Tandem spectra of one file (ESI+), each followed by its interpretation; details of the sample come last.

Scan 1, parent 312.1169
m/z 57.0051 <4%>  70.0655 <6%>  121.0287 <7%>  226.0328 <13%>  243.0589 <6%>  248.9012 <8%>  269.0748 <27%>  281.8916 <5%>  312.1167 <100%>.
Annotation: [M+H]+ of C17H17N3OS; best candidate, uncertain: 6-piperazin-1-ylbenzo[b][1,4]benzothiazepin-2-ol, Oc1ccc2c(c1)Sc1ccccc1C(N1CCNCC1)=N2. Class: Benzothiazepines. Confidence 0.61. It comes off at 1.4 min.
Peak formulas, by exact mass: 312.1167 C17H18N3OS+ (precursor); 269.0748 C15H13N2OS+ (loss of C2H5N); 243.0589 C13H11N2OS+ (loss of C4H7N); 226.0328 C13H8NOS+ (loss of C4H10N2); 70.0655 C4H8N+
Structure candidates for C17H17N3OS [M+H]+, most likely first: 61% 6-piperazin-1-ylbenzo[b][1,4]benzothiazepin-2-ol, Oc1ccc2c(c1)Sc1ccccc1C(N1CCNCC1)=N2; 5% 6-piperazin-1-ylbenzo[b][1,4]benzothiazepin-9-ol, Oc1ccc2c(c1)Sc1ccccc1N=C2N1CCNCC1; 34% other

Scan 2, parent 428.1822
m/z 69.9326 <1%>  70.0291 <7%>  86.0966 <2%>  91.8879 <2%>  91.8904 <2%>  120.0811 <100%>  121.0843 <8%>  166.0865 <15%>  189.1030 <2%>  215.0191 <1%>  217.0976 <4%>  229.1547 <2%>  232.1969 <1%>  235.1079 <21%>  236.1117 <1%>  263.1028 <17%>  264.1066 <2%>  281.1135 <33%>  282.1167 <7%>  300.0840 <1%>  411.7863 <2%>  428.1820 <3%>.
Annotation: [M+H]+ of C22H25N3O6; a weak lead is Phe-Asp-Phe, NC(Cc1ccccc1)C(=O)NC(CC(=O)O)C(=O)NC(Cc1ccccc1)C(=O)O or something close to it. Confidence 0.65. It comes off at 2.7 min.
Peak formulas, by exact mass: 428.1820 C22H26N3O6+ (precursor); 281.1135 C13H17N2O5+; 263.1028 C13H15N2O4+; 235.1079 C12H15N2O3+; 217.0976 C12H13N2O2+; 166.0865 C9H12NO2+; 120.0811 C8H10N+; 70.0291 C3H4NO+
Structure candidates for C22H25N3O6 [M+H]+, most likely first: 65% Phe-Asp-Phe, NC(Cc1ccccc1)C(=O)NC(CC(=O)O)C(=O)NC(Cc1ccccc1)C(=O)O; 35% other

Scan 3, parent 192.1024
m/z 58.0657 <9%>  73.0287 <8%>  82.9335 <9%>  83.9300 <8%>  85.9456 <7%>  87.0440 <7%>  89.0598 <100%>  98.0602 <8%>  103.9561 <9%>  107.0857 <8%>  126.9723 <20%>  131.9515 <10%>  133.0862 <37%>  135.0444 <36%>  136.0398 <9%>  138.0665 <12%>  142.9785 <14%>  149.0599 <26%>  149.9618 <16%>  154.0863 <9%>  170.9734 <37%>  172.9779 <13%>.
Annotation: Best ion formula, uncertain: C11H14NO2+. May be an in-source fragment. Confidence 0.68. It comes off at 1.0 min.
Peak formulas, by exact mass: 154.0863 C8H12NO2+ (loss of C3H2); 149.0599 C9H9O2+ (loss of C2H5N); 136.0398 C7H6NO2+ (loss of C4H8); 135.0444 C8H7O2+ (loss of C3H7N); 107.0857 C8H11+ (loss of C3H3NO2); 98.0602 C5H8NO+ (loss of C6H6O); 87.0440 C4H7O2+; 73.0287 C3H5O2+; 58.0657 C3H8N+

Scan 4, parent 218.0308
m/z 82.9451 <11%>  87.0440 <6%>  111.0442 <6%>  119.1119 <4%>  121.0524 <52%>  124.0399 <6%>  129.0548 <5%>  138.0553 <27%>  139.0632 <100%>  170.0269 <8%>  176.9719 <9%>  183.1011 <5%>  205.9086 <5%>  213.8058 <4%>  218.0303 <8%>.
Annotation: Formula candidates: C8H12NO2S2+, score 0.66. The first would be C8H11NO2S2 as [M+H]+. Under C8H12NO2S2+: main product ions: 170.0269 C7H8NO2S+, 138.0553 C7H8NO2+, 124.0399 C6H6NO2+, 111.0442 C6H7O2+, 87.0440 C4H7O2+. It comes off at 2.4 min.

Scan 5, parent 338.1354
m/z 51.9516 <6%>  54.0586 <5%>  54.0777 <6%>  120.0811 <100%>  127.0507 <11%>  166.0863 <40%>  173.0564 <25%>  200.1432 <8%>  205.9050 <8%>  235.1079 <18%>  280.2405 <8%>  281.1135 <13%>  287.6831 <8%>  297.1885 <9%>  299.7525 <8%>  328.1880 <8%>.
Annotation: [M+H]+ of C15H19N3O6; a weak lead is Gly-Asp-Phe, NCC(=O)NC(CC(=O)O)C(=O)NC(Cc1ccccc1)C(=O)O or something close to it. Confidence 0.53. It comes off at 1.5 min.
Peak formulas, by exact mass: 281.1135 C13H17N2O5+ (loss of C2H3NO); 235.1079 C12H15N2O3+; 200.1432 C14H18N+; 173.0564 C6H9N2O4+; 166.0863 C9H12NO2+; 127.0507 C5H7N2O2+; 120.0811 C8H10N+
Structure candidates for C15H19N3O6 [M+H]+, most likely first: 53% Gly-Asp-Phe, NCC(=O)NC(CC(=O)O)C(=O)NC(Cc1ccccc1)C(=O)O; 47% other

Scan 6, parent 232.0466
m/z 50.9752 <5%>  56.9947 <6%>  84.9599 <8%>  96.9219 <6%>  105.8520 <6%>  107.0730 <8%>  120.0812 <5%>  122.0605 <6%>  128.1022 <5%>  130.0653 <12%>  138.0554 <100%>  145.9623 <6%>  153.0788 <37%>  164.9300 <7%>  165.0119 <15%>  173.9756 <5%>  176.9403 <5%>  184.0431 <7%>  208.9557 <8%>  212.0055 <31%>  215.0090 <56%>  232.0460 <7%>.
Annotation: Unassigned. It comes off at 2.6 min.

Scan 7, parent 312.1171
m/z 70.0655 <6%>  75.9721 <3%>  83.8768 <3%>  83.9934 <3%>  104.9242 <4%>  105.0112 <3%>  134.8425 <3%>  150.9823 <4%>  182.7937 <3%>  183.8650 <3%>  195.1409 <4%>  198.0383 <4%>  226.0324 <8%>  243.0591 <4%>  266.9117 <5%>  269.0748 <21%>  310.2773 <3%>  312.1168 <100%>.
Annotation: Best ion formula, uncertain: C17H18N3OS+. Confidence 0.52. It comes off at 2.6 min.
Peak formulas, by exact mass: 312.1168 C17H18N3OS+ (precursor); 269.0748 C15H13N2OS+ (loss of C2H5N); 243.0591 C13H11N2OS+ (loss of C4H7N); 226.0324 C13H8NOS+ (loss of C4H10N2); 198.0383 C12H8NS+; 105.0112 C2H5N2OS+; 70.0655 C4H8N+
Structure candidates for C17H17N3OS [M+H]+, most likely first: 48% 6-piperazin-1-ylbenzo[b][1,4]benzothiazepin-2-ol, Oc1ccc2c(c1)Sc1ccccc1C(N1CCNCC1)=N2; 52% other

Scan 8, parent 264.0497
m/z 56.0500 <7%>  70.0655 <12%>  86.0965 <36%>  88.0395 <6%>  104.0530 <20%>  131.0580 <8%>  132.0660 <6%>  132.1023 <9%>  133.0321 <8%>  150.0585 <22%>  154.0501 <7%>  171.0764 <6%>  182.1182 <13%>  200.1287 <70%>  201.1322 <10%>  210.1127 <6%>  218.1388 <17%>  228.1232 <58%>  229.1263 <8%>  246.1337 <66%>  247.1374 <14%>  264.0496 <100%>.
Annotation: Small ions: 154.0501 C7H8NO3+, 88.0395 C3H6NO2+, 70.0655 C4H8N+, 56.0500 C3H6N+. Commonly read as 70.0655 (proline immonium), though other structures fit. It comes off at 0.4 min.

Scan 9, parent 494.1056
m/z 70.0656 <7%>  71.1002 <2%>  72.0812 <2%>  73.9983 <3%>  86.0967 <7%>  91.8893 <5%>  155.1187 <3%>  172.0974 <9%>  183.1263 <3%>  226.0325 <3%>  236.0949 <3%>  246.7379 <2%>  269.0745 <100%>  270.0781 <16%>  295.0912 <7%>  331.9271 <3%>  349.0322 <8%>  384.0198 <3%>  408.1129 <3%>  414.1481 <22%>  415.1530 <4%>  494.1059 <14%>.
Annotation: C21H24N3O7S2+; most likely C21H23N3O7S2 as [M+H]+. No structure assigned. Confidence 0.79. It comes off at 2.4 min.
Peak formulas, by exact mass: 494.1059 C21H24N3O7S2+ (precursor); 414.1481 C21H24N3O4S+ (loss of SO3); 349.0322 C15H13N2O4S2+; 269.0745 C15H13N2OS+; 172.0974 C8H14NO3+; 86.0967 C5H12N+; 70.0656 C4H8N+

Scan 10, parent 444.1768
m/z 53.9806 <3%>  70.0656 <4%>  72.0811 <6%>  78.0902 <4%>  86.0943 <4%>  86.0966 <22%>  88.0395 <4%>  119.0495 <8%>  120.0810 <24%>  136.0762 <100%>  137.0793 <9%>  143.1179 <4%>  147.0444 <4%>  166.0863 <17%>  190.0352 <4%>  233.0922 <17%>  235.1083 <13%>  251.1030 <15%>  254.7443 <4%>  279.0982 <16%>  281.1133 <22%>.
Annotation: Likely Tyr-Asp-Phe, NC(Cc1ccc(O)cc1)C(=O)NC(CC(=O)O)C(=O)NC(Cc1ccccc1)C(=O)O or a close isomer (C22H25N3O7, [M+H]+). Confidence 0.73. It comes off at 2.4 min.
Peak formulas, by exact mass: 281.1133 C13H17N2O5+; 279.0982 C13H15N2O5+; 251.1030 C12H15N2O4+; 235.1083 C12H15N2O3+; 233.0922 C12H13N2O3+; 166.0863 C9H12NO2+; 136.0762 C8H10NO+; 120.0810 C8H10N+; 119.0495 C8H7O+; 88.0395 C3H6NO2+; 86.0966 C5H12N+; 72.0811 C4H10N+; 70.0656 C4H8N+
Structure candidates for C22H25N3O7 [M+H]+, most likely first: 73% Tyr-Asp-Phe, NC(Cc1ccc(O)cc1)C(=O)NC(CC(=O)O)C(=O)NC(Cc1ccccc1)C(=O)O; 27% other

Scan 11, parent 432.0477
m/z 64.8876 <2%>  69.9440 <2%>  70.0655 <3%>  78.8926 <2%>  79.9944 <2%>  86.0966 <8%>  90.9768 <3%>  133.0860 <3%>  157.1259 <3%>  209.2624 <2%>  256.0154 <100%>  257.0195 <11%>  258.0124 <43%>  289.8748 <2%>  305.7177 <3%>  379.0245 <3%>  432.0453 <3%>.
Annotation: Best ion formula, uncertain: C15H16Cl2N5O6+. Confidence 0.59. It comes off at 1.6 min.
Peak formulas, by exact mass: 432.0453 C15H16Cl2N5O6+ (precursor); 256.0154 C9H8Cl2N5+; 86.0966 C5H12N+
Structure candidates, most likely first: 7% Nc1nnc(-c2cccc(Cl)c2Cl)c(NC2OC(C(=O)O)C(O)C(O)C2O)n1 as [M+H]+; 4% Nc1nc(N)[n+](C2OC(C(=O)O)C(O)C(O)C2O)nc1-c1cccc(Cl)c1Cl as [M]+; 89% other

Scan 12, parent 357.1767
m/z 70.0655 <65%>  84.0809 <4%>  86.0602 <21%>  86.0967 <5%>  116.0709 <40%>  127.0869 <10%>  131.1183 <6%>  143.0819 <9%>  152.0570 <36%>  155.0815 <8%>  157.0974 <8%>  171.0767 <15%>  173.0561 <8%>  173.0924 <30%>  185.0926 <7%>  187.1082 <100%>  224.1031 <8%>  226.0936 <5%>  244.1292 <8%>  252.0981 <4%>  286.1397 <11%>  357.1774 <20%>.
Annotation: C15H25N4O6+; most likely C15H24N4O6 as [M+H]+. No structure assigned. Confidence 0.77. It comes off at 0.4 min.
Peak formulas, by exact mass: 357.1774 C15H25N4O6+ (precursor); 286.1397 C12H20N3O5+ (loss of C3H5NO); 252.0981 C11H14N3O4+; 244.1292 C10H18N3O4+; 224.1031 C10H14N3O3+; 187.1082 C8H15N2O3+; 185.0926 C8H13N2O3+; 173.0924 C7H13N2O3+; 173.0561 C6H9N2O4+; 171.0767 C7H11N2O3+; 157.0974 C7H13N2O2+; 155.0815 C7H11N2O2+; 143.0819 C6H11N2O2+; 131.1183 C6H15N2O+; 127.0869 C6H11N2O+; 116.0709 C5H10NO2+; 86.0967 C5H12N+; 86.0602 C4H8NO+; 84.0809 C5H10N+; 70.0655 C4H8N+

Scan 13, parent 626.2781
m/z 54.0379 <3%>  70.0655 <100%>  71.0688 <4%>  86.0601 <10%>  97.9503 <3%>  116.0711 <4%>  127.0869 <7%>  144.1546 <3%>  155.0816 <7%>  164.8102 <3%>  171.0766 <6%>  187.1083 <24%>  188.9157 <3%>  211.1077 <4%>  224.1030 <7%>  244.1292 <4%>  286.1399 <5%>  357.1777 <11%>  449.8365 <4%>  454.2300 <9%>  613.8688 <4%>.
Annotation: Small ions: 171.0766 C7H11N2O3+, 155.0816 C7H11N2O2+, 127.0869 C6H11N2O+, 86.0601 C4H8NO+, 70.0655 C4H8N+. Commonly read as 70.0655 (proline immonium), though other structures fit. It comes off at 0.6 min.

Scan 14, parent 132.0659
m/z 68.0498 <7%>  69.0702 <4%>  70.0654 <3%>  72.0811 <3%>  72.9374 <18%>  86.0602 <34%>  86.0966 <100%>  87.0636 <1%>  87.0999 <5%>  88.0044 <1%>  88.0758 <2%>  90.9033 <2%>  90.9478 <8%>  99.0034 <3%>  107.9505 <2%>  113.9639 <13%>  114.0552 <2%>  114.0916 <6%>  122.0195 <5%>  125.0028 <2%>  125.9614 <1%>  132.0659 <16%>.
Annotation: Best ion formula, uncertain: C5H10NO3+. Some main peaks are unassigned, so the spectrum may be mixed. It comes off at 0.7 min.

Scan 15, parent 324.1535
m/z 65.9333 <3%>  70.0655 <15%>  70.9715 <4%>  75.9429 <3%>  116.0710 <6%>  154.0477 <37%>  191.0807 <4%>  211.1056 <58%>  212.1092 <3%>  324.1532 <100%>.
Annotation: Best ion formula, uncertain: C13H23N3NaO5+. Confidence 0.73. It comes off at 0.7 min.
Peak formulas, by exact mass: 324.1532 C13H23N3NaO5+ (precursor); 211.1056 C8H16N2NaO3+; 154.0477 C5H9NNaO3+; 116.0710 C5H10NO2+; 70.0655 C4H8N+

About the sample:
Organism or sample type: Homo sapiens
Acquired on: Q Exactive
Study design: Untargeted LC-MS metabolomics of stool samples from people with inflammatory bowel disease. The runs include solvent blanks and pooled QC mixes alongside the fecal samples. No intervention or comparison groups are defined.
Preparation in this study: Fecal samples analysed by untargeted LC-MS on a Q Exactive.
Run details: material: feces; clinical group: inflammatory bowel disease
Project: IBD Stool Samples Metabolomics
